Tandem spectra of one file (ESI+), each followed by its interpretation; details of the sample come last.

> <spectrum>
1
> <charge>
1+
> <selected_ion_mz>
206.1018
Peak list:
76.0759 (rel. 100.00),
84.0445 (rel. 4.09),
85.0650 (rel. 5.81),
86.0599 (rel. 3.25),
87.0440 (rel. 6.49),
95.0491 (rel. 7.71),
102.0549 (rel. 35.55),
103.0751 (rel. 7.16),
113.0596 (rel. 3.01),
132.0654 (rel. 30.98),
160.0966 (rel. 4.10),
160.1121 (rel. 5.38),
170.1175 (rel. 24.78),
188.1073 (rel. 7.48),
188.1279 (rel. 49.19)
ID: Likely formula C8H15NO5 ([M+H]+, ion C8H16NO5+). tR 0.5 min.
Assigned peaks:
- 76.0759 = C3H10NO+
- 84.0445 = C4H6NO+
- 85.0650 = C5H9O+
- 87.0440 = C4H7O2+
- 95.0491 = C6H7O+
- 102.0549 = C4H8NO2+
- 103.0751 = C5H11O2+
- 132.0654 = C5H10NO3+ (C3H6O2 lost)
- 160.0966 = C7H14NO3+ (CH2O2 lost)

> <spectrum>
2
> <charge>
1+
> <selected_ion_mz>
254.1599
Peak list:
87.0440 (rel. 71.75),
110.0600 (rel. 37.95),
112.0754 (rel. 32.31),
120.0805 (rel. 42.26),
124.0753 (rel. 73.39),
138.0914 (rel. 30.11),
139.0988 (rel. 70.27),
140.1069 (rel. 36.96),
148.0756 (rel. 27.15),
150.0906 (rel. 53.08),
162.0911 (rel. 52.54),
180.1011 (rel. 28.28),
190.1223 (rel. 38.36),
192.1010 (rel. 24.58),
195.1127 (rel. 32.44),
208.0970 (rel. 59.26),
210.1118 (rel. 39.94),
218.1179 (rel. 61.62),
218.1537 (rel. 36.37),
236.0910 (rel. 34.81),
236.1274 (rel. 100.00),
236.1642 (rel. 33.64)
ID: Ion formula probably C10H24NO6+. This ion alone may not settle the call. tR 0.5 min.

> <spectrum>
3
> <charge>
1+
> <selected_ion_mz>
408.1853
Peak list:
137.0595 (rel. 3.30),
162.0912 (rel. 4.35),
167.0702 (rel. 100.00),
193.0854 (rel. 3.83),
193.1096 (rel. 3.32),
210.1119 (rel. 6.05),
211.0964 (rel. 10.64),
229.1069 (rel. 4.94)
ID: Ion formula probably C17H30NO10+. tR 0.6 min.
Assigned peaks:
- 162.0912 = C10H12NO+
- 167.0702 = C9H11O3+
- 210.1119 = C11H16NO3+
- 211.0964 = C11H15O4+
- 229.1069 = C11H17O5+
Chance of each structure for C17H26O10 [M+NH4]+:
- COc1cc(CC(O)CO)cc(OC)c1OC1OC(CO)C(O)C(O)C1O 21%
- none of these 79%

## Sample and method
Organism listed for the study: Homo sapiens
Acquired on: Q Exactive
Run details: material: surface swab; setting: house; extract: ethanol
Project: Homechem LCMS data
Keywords: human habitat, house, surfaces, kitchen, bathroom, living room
